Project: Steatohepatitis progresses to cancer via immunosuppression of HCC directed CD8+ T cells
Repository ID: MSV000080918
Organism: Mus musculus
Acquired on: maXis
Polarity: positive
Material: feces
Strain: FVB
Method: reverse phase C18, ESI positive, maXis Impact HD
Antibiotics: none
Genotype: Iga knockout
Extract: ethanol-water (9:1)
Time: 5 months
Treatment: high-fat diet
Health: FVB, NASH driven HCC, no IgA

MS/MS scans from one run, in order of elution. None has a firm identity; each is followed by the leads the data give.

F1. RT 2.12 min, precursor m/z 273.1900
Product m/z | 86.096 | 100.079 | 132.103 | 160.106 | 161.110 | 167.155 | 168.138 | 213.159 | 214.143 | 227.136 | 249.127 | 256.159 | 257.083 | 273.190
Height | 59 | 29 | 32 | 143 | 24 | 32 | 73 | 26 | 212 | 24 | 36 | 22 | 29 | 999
ion | C5H12N+ (C7H13N3O3 lost) | - | C6H14NO2+ (C6H11N3O lost) | C6H14N3O2+ (C6H11NO lost) | - | C10H19N2+ (C2H6N2O3 lost) | C10H18NO+ (C2H7N3O2 lost) | C11H21N2O2+ (CH4N2O lost) | C11H20NO3+ (CH5N3 lost) | C11H19N2O3+ (CH6N2 lost) | - | - | - | C12H25N4O3+ (precursor)
Ion C12H25N4O3+, likely [M+H]+ of C12H24N4O3; structure open. Likely class: Carboxylic acids and derivatives. A better scan would help confirm this.
Chance of each structure for C12H24N4O3 [M+H]+: CCC(C)C(NC(=O)CCCCNC(=N)N)C(=O)O (in silico) 10%; CC(C)CC(NC(=O)CCCCNC(=N)N)C(=O)O (in silico) 6%; not listed 84%

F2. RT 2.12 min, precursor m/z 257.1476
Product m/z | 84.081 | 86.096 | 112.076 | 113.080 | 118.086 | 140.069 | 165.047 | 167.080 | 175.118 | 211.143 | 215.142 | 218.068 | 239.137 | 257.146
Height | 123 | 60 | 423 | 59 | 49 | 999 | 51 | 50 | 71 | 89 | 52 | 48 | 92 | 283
ion | C5H10N+ (C7H11NO4 lost) | C5H12N+ (C7H9NO4 lost) | C6H10NO+ (C6H11NO3 lost) | - | C5H12NO2+ (C7H9NO2 lost) | C7H10NO2+ (C5H11NO2 lost) | - | C8H11N2O2+ (C4H10O2 lost) | - | C11H19N2O2+ (CH2O2 lost) | - | - | C12H19N2O3+ (H2O lost) | C12H21N2O4+ (precursor)
Ion formula probably C12H21N2O4+. Likely class: Carboxylic acids and derivatives.

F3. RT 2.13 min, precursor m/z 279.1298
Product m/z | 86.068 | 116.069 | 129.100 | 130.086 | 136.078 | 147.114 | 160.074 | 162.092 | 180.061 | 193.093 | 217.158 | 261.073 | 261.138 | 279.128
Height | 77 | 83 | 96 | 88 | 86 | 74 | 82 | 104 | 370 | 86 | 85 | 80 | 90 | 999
ion | - | C5H10NO2+ (C7H10NNaO2 lost) | C6H13N2O+ (C6H7NaO3 lost) | C6H12NO2+ (C6H8NNaO2 lost) | - | - | - | C10H12NO+ (C2H8NNaO3 lost) | C7H11NNaO3+ (C5H9NO lost) | C8H14N2NaO2+ (C4H6O2 lost) | - | - | - | C12H20N2NaO4+ (precursor)
Ion C12H20N2NaO4+, likely [M+Na]+ of C12H20N2O4; structure open. Likely class: Carboxylic acids and derivatives. Another ion of the same compound would help confirm this.

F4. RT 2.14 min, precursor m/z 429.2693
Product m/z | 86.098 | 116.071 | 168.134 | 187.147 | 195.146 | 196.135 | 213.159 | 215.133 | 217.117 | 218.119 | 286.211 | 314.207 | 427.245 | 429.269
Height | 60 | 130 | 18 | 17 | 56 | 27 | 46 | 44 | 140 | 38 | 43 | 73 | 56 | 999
ion | C5H12N+ | C5H10NO2+ | - | C14H19+ | C11H19N2O+ | - | C11H21N2O2+ | - | C9H17N2O4+ | - | C14H28N3O3+ (C6H9NO3 lost) | C15H28N3O4+ (C5H9NO2 lost) | - | C20H37N4O6+ (precursor)
Ion C20H37N4O6+, likely [M+H]+ of C20H36N4O6; structure open.

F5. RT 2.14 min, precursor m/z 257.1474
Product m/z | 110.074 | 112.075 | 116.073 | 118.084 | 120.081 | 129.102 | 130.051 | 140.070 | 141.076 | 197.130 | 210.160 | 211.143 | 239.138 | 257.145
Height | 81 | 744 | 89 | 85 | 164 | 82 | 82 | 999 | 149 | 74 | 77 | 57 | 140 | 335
ion | - | C6H10NO+ (C6H11NO3 lost) | - | - | C8H10N+ (C4H11NO4 lost) | C6H13N2O+ (C6H8O3 lost) | - | C7H10NO2+ (C5H11NO2 lost) | - | - | - | C11H19N2O2+ (CH2O2 lost) | C12H19N2O3+ (H2O lost) | -
Ion formula probably C12H21N2O4+.

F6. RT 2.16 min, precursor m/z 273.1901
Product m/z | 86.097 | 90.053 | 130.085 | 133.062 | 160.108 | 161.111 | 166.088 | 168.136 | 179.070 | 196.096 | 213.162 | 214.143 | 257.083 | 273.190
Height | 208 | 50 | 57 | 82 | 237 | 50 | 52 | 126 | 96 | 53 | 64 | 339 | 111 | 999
ion | C5H12N+ (C7H13N3O3 lost) | - | C6H12NO2+ (C6H13N3O lost) | - | C6H14N3O2+ (C6H11NO lost) | - | - | - | - | - | - | C11H20NO3+ (CH5N3 lost) | - | C12H25N4O3+ (precursor)
Ion C12H25N4O3+, likely [M+H]+ of C12H24N4O3; structure open. A better scan would help confirm this.
Chance of each structure for C12H24N4O3 [M+H]+: CCC(C)C(NC(=O)CCCCNC(=N)N)C(=O)O (in silico) 9%; CC(C)CC(NC(=O)CCCCNC(=N)N)C(=O)O (in silico) 5%; not listed 86%

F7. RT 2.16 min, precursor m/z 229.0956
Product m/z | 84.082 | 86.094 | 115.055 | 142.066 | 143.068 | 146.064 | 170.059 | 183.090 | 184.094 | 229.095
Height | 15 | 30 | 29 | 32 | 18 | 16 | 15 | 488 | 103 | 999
ion | - | - | C9H7+ (C4H6N2O2 lost) | C10H8N+ (C3H5NO2 lost) | - | - | - | C12H11N2+ (CH2O2 lost) | - | C13H13N2O2+ (precursor)
[M+H]+ of C13H12N2O2; best candidate, uncertain: CC1=NC(C(=O)O)Cc2c1[nH]c1ccccc21. A better scan would help confirm this.
Chance of each structure for C13H12N2O2 [M+H]+: CC1=NC(C(=O)O)Cc2c1[nH]c1ccccc21 65%; not listed 35%

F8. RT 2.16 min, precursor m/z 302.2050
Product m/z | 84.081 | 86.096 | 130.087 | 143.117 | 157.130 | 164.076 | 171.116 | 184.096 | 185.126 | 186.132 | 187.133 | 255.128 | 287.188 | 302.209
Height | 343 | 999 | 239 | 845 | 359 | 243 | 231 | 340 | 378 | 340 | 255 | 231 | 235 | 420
ion | C5H10N+ | C5H12N+ | C6H12NO2+ (C8H16N2O2 lost) | C7H15N2O+ (C7H13NO3 lost) | - | - | C13H15+ (CH13N3O4 lost) | C9H14NO3+ (C5H14N2O lost) | C9H17N2O2+ (C5H11NO2 lost) | - | C10H19O3+ (C4H9N3O lost) | - | - | C14H28N3O4+ (precursor)
Ion C14H28N3O4+, likely [M+H]+ of C14H27N3O4; structure open. A better scan would help confirm this.
Chance of each structure for C14H27N3O4 [M+H]+: Ala-Leu-Val, CC(C)CC(NC(=O)C(C)N)C(=O)NC(C(=O)O)C(C)C 15%; Ala-Ile-Val, CCC(C)C(NC(=O)C(C)N)C(=O)NC(C(=O)O)C(C)C 8%; Ala-Val-Leu, CC(C)CC(NC(=O)C(NC(=O)C(C)N)C(C)C)C(=O)O 3%; not listed 74%

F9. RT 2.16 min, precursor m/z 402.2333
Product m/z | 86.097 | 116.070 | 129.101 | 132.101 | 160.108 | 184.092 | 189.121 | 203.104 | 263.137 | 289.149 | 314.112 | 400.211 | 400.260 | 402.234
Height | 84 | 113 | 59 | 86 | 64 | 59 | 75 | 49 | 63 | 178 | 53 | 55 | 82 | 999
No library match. No confident formula. Low-mass fragments fit 116.070 C5H10NO2+, 86.097 C5H12N+. Often a marker: 86.097 (leucine or isoleucine immonium); isomers are possible.

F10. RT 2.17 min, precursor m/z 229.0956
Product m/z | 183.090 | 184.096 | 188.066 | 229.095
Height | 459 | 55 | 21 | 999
ion | C12H11N2+ (CH2O2 lost) | - | - | C13H13N2O2+ (precursor)
[M+H]+ of C13H12N2O2; best candidate, uncertain: CC1=NC(C(=O)O)Cc2c1[nH]c1ccccc21. A better scan would help confirm this.
Chance of each structure for C13H12N2O2 [M+H]+: CC1=NC(C(=O)O)Cc2c1[nH]c1ccccc21 67%; not listed 33%

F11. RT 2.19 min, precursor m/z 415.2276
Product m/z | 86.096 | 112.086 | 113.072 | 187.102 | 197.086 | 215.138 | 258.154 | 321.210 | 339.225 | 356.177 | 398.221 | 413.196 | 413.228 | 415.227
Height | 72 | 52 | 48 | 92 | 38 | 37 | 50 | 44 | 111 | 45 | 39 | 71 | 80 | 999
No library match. No confident formula. Low-mass fragments fit 113.072 C5H9N2O+, 86.096 C5H12N+. Often a marker: 86.096 (leucine or isoleucine immonium); isomers are possible.

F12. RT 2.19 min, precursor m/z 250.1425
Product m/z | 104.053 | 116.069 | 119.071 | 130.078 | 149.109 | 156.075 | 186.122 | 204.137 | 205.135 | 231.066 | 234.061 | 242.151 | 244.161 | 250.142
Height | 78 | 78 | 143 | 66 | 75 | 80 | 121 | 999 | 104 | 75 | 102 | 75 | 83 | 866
ion | - | C5H10NO2+ (C7H11NaO lost) | C5H11O3+ (C7H10NNa lost) | - | - | - | - | C11H19NNaO+ (CH2O2 lost) | - | - | - | - | - | C12H21NNaO3+ (precursor)
Ion formula probably C12H21NNaO3+. Another ion of the same compound would help confirm this.

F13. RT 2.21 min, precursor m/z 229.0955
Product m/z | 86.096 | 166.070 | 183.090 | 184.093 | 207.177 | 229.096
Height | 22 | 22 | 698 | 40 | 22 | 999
ion | - | - | C12H11N2+ (CH2O2 lost) | - | - | C13H13N2O2+ (precursor)
[M+H]+ of C13H12N2O2; best candidate, uncertain: CC1=NC(C(=O)O)Cc2c1[nH]c1ccccc21. A better scan would help confirm this.
Chance of each structure for C13H12N2O2 [M+H]+: CC1=NC(C(=O)O)Cc2c1[nH]c1ccccc21 67%; not listed 33%

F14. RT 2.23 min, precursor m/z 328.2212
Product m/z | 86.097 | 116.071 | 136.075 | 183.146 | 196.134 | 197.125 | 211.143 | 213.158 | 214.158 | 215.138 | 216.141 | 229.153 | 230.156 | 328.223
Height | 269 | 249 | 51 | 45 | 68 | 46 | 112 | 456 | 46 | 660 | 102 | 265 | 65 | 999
ion | C5H12N+ | C5H10NO2+ | C8H10NO+ (C8H20N2O3 lost) | - | - | - | C11H19N2O2+ (C5H11NO2 lost) | C11H21N2O2+ (C5H9NO2 lost) | C15H20N+ (CH10N2O4 lost) | C10H19N2O3+ (C6H11NO lost) | - | C11H21N2O3+ (C5H9NO lost) | - | C16H30N3O4+ (precursor)
Tentatively Ile-Pro-Val, CCC(C)C(N)C(=O)N1CCCC1C(=O)NC(C(=O)O)C(C)C or a related isomer (C16H29N3O4, [M+H]+).
Chance of each structure for C16H29N3O4 [M+H]+: Ile-Pro-Val, CCC(C)C(N)C(=O)N1CCCC1C(=O)NC(C(=O)O)C(C)C 14%; Leu-Pro-Val, CC(C)CC(N)C(=O)N1CCCC1C(=O)NC(C(=O)O)C(C)C 6%; Leu-Val-Pro, CC(C)CC(N)C(=O)NC(C(=O)N1CCCC1C(=O)O)C(C)C 3%; not listed 77%

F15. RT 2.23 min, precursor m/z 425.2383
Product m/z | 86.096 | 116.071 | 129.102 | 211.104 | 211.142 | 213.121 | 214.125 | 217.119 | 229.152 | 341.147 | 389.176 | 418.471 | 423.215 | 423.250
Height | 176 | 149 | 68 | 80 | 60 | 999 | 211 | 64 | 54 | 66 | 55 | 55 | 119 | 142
ion | C5H12N+ | C5H10NO2+ | C6H13N2O+ | C5H15N4O5+ | C11H19N2O2+ | C10H17N2O3+ | - | - | C11H21N2O3+ (C9H12N2O3 lost) | C14H21N4O6+ (C6H12 lost) | - | - | - | -
Ion formula probably C20H33N4O6+. A better scan would help confirm this.
